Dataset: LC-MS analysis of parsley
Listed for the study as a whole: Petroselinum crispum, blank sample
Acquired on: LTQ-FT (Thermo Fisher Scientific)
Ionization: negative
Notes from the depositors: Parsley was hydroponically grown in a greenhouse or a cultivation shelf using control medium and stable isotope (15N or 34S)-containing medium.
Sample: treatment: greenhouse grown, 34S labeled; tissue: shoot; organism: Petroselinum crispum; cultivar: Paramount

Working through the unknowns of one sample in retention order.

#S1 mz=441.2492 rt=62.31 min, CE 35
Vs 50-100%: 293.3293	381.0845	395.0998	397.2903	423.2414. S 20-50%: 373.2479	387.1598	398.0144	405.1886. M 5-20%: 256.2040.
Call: Best ion formula, uncertain: C23H37O8-. Some main peaks are unassigned, so the spectrum may be mixed.

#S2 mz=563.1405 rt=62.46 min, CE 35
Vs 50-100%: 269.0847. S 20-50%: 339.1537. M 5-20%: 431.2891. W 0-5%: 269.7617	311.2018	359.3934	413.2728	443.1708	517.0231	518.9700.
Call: The ion is C26H27O14-. This scan alone may not settle the call. Some main peaks are unassigned, so the spectrum may be mixed.

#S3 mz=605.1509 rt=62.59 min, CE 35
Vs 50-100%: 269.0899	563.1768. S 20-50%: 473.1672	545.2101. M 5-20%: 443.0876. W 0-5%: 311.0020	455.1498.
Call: The ion is C28H29O15-. This scan alone may not settle the call. Some main peaks are unassigned, so the spectrum may be mixed.

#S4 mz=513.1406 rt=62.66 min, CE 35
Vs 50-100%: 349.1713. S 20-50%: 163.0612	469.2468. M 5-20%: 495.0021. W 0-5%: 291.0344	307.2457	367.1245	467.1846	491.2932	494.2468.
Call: The ion is C26H25O11-. This scan alone may not settle the call. Some main peaks are unassigned, so the spectrum may be mixed.

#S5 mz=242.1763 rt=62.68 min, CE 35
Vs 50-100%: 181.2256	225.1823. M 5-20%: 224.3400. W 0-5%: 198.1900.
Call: The ion is C13H24NO3-. This scan alone may not settle the call. Some main peaks are unassigned, so the spectrum may be mixed.

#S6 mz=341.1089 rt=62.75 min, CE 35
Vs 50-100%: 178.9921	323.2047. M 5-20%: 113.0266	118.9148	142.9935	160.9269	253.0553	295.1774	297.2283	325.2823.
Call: Best ion formula, uncertain: C12H21O11-. Some main peaks are unassigned, so the spectrum may be mixed.

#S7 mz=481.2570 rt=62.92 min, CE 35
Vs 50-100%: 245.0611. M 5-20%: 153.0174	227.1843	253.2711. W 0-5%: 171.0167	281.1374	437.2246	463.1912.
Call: Best ion formula, uncertain: C22H42O9P-. This scan alone may not settle the call.

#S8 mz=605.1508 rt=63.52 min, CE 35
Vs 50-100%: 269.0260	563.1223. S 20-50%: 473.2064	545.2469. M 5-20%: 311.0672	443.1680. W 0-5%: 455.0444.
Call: The ion is C28H29O15-. This scan alone may not settle the call. Some main peaks are unassigned, so the spectrum may be mixed.

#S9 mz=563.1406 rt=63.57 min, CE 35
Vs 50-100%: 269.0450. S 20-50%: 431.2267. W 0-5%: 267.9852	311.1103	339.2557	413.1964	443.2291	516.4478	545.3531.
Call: Best ion formula, uncertain: C26H27O14-. Confidence 0.63.
Assigned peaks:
m/z 269.0450 C15H9O5-
Ranked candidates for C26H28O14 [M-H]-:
Apiin, O=c1cc(-c2ccc(O)cc2)oc2cc(OC3OC(CO)C(O)C(O)C3OC3OCC(O)(CO)C3O)cc(O)c12 13%
not listed 87%

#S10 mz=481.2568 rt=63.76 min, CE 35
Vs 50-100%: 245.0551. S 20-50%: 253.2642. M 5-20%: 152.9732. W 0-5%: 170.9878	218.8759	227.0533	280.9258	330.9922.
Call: Best ion formula, uncertain: C22H42O9P-. This scan alone may not settle the call. Some main peaks are unassigned, so the spectrum may be mixed.

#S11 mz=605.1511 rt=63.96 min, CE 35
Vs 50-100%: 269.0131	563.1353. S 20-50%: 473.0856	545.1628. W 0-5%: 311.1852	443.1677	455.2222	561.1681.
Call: The ion is C28H29O15-. This scan alone may not settle the call.

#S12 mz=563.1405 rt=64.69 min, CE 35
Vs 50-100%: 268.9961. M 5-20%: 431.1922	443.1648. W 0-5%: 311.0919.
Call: The ion is C26H27O14-. This scan alone may not settle the call.

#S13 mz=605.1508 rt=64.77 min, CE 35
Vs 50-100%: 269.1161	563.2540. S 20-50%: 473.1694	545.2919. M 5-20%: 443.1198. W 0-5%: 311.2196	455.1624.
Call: The ion is C28H29O15-. This scan alone may not settle the call. Some main peaks are unassigned, so the spectrum may be mixed.

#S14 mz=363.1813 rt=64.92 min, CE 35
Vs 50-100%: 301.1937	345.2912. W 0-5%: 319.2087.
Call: The ion is C20H27O6-. This scan alone may not settle the call. Some main peaks are unassigned, so the spectrum may be mixed.

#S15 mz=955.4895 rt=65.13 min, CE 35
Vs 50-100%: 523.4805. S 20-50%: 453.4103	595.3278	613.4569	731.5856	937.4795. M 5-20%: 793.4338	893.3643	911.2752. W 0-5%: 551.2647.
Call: Best ion formula, uncertain: C48H75O19-. Some main peaks are unassigned, so the spectrum may be mixed.
